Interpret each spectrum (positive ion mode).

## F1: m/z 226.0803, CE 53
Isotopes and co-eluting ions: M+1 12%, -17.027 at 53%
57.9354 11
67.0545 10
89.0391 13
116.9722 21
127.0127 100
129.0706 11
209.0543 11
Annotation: The ion is C12H15ClNO+. What was isolated is the M+2 isotope of that ion. RT 1106 s.

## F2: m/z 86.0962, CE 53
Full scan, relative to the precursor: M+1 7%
56.0500 18 C3H6N+ (C2H6 lost)
57.0579 12
58.0656 34 C3H8N+ (C2H4 lost)
62.9835 10
68.0540 11
69.0704 23 C5H9+ (NH3 lost)
71.0734 22
75.8843 11
86.0966 100 C5H12N+ precursor
Annotation: The ion is C5H12N+. This scan alone may not settle the call. RT 1106 s.

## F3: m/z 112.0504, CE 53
68.0136 12 C3H2NO+ (CH4N2 lost)
68.0498 11
69.0450 18 C3H5N2+ (HNCO lost)
70.0655 16
71.0126 12
84.0813 20
91.9509 13
95.0245 61 C4H3N2O+ (NH3 lost)
95.0608 18
96.0446 15
112.0511 100 C4H6N3O+ precursor
Annotation: [M+H]+ of C4H5N3O; a weak lead is Cytosine, N=c1ccnc(O)[nH]1 or something close to it. Class: Diazines. RT 1106 s.
Possible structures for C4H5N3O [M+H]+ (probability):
Cytosine, N=c1ccnc(O)[nH]1 (49%)
other (51%)

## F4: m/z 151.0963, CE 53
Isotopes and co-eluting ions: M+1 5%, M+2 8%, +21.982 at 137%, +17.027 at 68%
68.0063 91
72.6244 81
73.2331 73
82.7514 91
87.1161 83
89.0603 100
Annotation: Likely formula C6H14O4 ([M+H]+, ion C6H15O4+). Much of the strong signal is not assigned to this ion. RT 1106 s.

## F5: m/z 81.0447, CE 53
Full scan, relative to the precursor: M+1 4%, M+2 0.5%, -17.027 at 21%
53.0388 5
53.9980 13
54.0344 100 C3H4N+ (HCN lost)
64.9208 5
81.0449 31 C4H5N2+ precursor
Annotation: The ion is C4H5N2+. This scan alone may not settle the call. RT 1108 s.
Possible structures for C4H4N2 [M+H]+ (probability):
Pyrimidine, c1cncnc1 (13%)
Pyrazine, c1cnccn1 (7%)
other (80%)

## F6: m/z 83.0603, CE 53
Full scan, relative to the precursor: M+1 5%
51.6447 11
55.0547 10
56.0500 100 C3H6N+ (HCN lost)
59.6611 11
65.0081 13
73.6091 13
Annotation: Likely formula C4H6N2 ([M+H]+, ion C4H7N2+). RT 1108 s.
Possible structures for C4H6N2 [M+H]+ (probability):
Fomepizole, Cc1cn[nH]c1 (33%)
1-Methylimidazole, Cn1ccnc1 (9%)
2-Methylimidazole, Cc1ncc[nH]1 (7%)
other (51%)

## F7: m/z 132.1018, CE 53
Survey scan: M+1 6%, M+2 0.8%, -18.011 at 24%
63.6352 6
67.1931 6
81.0647 8
86.0967 100 C5H12N+ (CH2O2 lost)
102.1570 7
120.4393 8
129.2589 7
Annotation: Likely formula C6H13NO2 ([M+H]+, ion C6H14NO2+). Class: Carboxylic acids and derivatives. This scan alone may not settle the call. RT 1109 s.
Possible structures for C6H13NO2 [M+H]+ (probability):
Leucine, CC(C)CC(N)C(=O)O (25%)
Isoleucine, CCC(C)C(N)C(=O)O (6%)
Norleucine, CCCCC(N)C(=O)O (3%)
other (66%)

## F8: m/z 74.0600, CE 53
56.0500 100 C3H6N+ (H2O lost)
57.0340 37 C3H5O+ (NH3 lost)
57.0704 95
74.0603 83 C3H8NO+ precursor
Annotation: Likely formula C3H7NO ([M+H]+, ion C3H8NO+). The spectrum may be mixed. RT 1109 s.
Possible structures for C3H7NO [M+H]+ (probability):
Aminoacetone, CC(=O)CN (31%)
other (69%)

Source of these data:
Source: Rattus norvegicus
MS platform: Thermo Q Exactive Orbitrap
Preparation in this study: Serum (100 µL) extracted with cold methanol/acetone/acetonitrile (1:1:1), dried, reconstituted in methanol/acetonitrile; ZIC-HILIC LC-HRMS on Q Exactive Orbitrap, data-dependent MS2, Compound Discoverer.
Run details: time: 3 weeks treatment; treatment: fluoxetine; dose: 15 mg/kg/day; material: serum; health: control (group housed)
Data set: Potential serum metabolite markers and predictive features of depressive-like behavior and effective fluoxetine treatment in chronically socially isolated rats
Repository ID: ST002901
